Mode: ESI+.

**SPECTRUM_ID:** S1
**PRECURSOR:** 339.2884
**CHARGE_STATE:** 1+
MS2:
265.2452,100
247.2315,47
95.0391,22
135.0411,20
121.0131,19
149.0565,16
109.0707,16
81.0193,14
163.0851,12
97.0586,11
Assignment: Best ion formula, uncertain: C21H39O3+. A better scan would help confirm this. Retention 63.2 min.

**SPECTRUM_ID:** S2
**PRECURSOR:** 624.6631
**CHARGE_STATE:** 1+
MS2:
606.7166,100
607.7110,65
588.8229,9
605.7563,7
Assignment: Best ion formula, uncertain: C41H86NO2+. A better scan would help confirm this. Retention 63.3 min.

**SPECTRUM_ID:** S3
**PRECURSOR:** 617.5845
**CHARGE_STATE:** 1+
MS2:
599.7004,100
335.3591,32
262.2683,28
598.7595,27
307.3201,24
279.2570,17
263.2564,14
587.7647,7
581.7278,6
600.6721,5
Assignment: Best ion formula, uncertain: C41H77O3+. A better scan would help confirm this. Some main peaks are unassigned, so the spectrum may be mixed. Retention 63.3 min.

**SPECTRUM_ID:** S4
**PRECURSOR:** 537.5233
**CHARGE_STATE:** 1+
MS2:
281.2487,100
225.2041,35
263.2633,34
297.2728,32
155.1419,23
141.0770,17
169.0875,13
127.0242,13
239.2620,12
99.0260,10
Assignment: Best ion formula, uncertain: C35H69O3+. This ion alone may not settle the call. Retention 63.3 min.

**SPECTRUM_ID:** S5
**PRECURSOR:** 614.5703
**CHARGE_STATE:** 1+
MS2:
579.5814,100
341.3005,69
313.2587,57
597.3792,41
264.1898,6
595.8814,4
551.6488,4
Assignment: Best ion formula, uncertain: C37H76NO5+. A better scan would help confirm this. Some main peaks are unassigned, so the spectrum may be mixed. Retention 63.3 min.

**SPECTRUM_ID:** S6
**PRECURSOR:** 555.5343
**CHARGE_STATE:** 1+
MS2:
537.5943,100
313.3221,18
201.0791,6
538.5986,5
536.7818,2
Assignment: Best ion formula, uncertain: C35H71O4+. A better scan would help confirm this. Some main peaks are unassigned, so the spectrum may be mixed. Retention 63.3 min.

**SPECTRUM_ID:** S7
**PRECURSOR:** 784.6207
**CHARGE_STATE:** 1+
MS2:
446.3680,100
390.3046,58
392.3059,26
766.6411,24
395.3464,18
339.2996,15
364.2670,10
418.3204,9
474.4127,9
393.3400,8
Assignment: Best ion formula, uncertain: C45H87NO7P+. Confidence 0.71. Retention 63.4 min.

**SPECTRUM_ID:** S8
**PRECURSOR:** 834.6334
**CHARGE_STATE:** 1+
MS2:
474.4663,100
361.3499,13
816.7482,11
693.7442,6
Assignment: Composition C49H89NO7P+; not identified further. Likely class: Glycerophospholipids. A better scan would help confirm this. Confidence 0.91. Retention 63.4 min.
Annotated peaks: 474.4663 = C32H60NO+

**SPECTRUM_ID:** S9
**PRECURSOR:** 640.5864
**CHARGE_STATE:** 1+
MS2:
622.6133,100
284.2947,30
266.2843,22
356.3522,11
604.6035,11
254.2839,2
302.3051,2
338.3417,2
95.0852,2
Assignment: Composition C39H78NO5+; not identified further. Some main peaks are unassigned, so the spectrum may be mixed. Retention 63.4 min.

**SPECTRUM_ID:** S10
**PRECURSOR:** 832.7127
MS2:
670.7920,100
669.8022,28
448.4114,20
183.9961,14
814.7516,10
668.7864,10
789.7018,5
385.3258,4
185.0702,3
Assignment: Best ion formula, uncertain: C48H96NO9+. The selected precursor is its M+2 isotope peak. Retention 63.5 min.

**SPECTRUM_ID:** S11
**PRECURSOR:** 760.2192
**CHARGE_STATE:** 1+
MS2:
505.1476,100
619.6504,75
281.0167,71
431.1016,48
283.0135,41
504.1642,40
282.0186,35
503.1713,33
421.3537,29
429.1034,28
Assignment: Reads as siloxane background ion. A better scan would help confirm this. Confidence 0.93. Retention 63.5 min.

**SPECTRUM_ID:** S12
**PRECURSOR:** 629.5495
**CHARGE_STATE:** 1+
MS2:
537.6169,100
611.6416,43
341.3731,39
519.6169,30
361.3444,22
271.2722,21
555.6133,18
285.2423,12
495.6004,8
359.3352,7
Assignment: Best ion formula, uncertain: C41H73O4+. A better scan would help confirm this. Some main peaks are unassigned, so the spectrum may be mixed. Retention 63.5 min.

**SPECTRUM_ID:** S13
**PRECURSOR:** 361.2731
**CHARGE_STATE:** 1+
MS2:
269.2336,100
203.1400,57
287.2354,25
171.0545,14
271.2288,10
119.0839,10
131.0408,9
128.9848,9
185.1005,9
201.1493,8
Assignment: Best ion formula, uncertain: C23H37O3+. Some main peaks are unassigned, so the spectrum may be mixed. Retention 63.6 min.

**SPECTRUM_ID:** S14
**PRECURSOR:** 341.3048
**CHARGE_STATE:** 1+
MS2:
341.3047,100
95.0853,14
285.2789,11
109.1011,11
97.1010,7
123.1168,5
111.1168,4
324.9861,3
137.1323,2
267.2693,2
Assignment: A weak lead: MG 18:0, C21H42O4, [M+H-H2O]+. Confidence 0.56. Retention 63.6 min.
Annotated peaks: 95.0853 = C7H11+ | 97.1010 = C7H13+ | 109.1011 = C8H13+ | 111.1168 = C8H15+ | 123.1168 = C9H15+ | 137.1323 = C10H17+ | 267.2693 = C18H35O+ | 285.2789 = C18H37O2+ | 341.3047 = precursor

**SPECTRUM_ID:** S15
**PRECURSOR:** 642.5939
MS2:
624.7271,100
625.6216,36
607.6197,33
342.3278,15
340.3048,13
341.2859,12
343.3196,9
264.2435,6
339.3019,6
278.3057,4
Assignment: Best ion formula, uncertain: C39H78NO5+. The selected precursor is its M+2 isotope peak. Retention 63.6 min.

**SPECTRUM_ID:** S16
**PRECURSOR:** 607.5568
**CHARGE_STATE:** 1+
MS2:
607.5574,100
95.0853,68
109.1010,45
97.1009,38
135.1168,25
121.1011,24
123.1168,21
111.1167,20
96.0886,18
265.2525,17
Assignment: Best ion formula, uncertain: C39H73O4+. Retention 63.6 min.

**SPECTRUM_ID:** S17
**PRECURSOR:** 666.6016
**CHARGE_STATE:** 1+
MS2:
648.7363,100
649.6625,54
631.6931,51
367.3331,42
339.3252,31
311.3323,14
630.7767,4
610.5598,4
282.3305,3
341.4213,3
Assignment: Composition C41H80NO5+; not identified further. A better scan would help confirm this. Some main peaks are unassigned, so the spectrum may be mixed. Retention 63.8 min.

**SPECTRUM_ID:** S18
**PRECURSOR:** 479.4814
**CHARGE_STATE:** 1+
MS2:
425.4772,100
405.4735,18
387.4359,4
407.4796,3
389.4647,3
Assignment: Best ion formula, uncertain: C32H63O2+. A better scan would help confirm this. Some main peaks are unassigned, so the spectrum may be mixed. Retention 63.8 min.

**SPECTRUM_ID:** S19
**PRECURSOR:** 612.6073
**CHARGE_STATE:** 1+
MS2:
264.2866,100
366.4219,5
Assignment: Composition C42H78NO+; not identified further. This ion alone may not settle the call. Some main peaks are unassigned, so the spectrum may be mixed. Retention 63.8 min.

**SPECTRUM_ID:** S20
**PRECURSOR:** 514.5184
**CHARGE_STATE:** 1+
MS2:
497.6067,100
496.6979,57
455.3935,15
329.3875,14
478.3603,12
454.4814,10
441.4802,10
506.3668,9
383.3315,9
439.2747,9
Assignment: Best ion formula, uncertain: C32H68NO3+. A better scan would help confirm this. Retention 63.8 min.

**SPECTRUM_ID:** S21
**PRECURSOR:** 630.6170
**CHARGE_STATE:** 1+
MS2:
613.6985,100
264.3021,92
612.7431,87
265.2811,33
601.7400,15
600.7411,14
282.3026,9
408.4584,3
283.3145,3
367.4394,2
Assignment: Composition C42H80NO2+; not identified further. A better scan would help confirm this. Some main peaks are unassigned, so the spectrum may be mixed. Retention 63.9 min.

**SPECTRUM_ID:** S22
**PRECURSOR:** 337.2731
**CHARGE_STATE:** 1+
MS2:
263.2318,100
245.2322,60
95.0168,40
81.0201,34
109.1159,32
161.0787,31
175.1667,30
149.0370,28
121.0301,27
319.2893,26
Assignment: Best ion formula, uncertain: C21H37O3+. Retention 63.9 min.

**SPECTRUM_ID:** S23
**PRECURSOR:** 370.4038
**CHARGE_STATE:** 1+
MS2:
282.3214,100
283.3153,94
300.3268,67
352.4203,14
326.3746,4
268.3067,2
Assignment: Composition C24H52NO+; not identified further. A better scan would help confirm this. Retention 63.9 min.

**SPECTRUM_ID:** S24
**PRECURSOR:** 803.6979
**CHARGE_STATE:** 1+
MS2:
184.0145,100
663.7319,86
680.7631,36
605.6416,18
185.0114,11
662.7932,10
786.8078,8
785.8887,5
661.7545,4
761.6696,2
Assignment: Best ion formula, uncertain: C46H96N2O6P+. A better scan would help confirm this. Retention 64.0 min.

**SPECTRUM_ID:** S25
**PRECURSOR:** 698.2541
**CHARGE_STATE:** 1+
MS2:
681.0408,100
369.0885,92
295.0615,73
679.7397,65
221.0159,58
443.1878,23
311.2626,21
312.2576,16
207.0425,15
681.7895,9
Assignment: Reads as siloxane background ion. A better scan would help confirm this. Confidence 0.93. Retention 64.0 min.

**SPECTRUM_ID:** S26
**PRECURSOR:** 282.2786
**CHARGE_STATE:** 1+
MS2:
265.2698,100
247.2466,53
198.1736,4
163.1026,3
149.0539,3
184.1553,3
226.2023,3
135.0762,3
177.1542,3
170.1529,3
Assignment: Best ion formula, uncertain: C18H36NO+. A better scan would help confirm this. Some main peaks are unassigned, so the spectrum may be mixed. Retention 64.0 min.

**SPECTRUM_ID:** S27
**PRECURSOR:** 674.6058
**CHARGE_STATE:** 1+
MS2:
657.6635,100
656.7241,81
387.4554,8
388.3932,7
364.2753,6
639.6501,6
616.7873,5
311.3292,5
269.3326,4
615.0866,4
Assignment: Best ion formula, uncertain: C43H80NO4+. A better scan would help confirm this. Retention 64.0 min.

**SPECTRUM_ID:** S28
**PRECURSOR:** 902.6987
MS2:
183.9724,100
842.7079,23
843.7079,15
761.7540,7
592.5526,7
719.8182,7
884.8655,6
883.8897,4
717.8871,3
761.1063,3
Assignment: Best ion formula, uncertain: C52H98NNaO7P+. This ion alone may not settle the call. Retention 64.1 min.

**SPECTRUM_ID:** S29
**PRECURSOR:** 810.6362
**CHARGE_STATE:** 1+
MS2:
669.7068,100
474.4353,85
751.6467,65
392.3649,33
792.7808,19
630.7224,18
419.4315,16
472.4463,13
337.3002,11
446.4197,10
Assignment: Best ion formula, uncertain: C47H89NO7P+. Retention 64.1 min.

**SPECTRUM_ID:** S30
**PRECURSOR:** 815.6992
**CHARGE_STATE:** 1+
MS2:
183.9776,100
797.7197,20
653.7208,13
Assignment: Best ion formula, uncertain: C47H96N2O6P+. Some main peaks are unassigned, so the spectrum may be mixed. Retention 64.1 min.

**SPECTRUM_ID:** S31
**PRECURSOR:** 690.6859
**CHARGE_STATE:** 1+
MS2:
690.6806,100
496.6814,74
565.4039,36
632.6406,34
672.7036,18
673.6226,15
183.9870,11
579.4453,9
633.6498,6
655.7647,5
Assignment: Reads as inorganic or metal-containing ion. Confidence 0.65. Retention 64.1 min.

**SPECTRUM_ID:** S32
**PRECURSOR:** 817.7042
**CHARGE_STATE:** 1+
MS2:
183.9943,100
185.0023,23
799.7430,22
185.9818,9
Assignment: Best ion formula, uncertain: C47H96N2O6P+. The selected precursor is its M+2 isotope peak. Retention 64.2 min.

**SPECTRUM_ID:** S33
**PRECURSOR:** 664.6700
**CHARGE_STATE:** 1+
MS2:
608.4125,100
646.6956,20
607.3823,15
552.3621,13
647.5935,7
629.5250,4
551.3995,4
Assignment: Reads as inorganic or metal-containing ion. A better scan would help confirm this. Confidence 0.78. Retention 64.2 min.

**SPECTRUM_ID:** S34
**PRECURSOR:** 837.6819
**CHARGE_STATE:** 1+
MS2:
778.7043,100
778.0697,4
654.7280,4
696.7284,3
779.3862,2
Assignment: Best ion formula, uncertain: C47H95N2NaO6P+. This ion alone may not settle the call. Retention 64.2 min.

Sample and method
Organism or sample type: Homo sapiens
MS platform: LTQ Orbitrap Velos
Run details: material: Calu-3 2B4 cells; method: lipidomics, positive mode; treatment: icMERS-CoV infection; time: 24 hours
Title: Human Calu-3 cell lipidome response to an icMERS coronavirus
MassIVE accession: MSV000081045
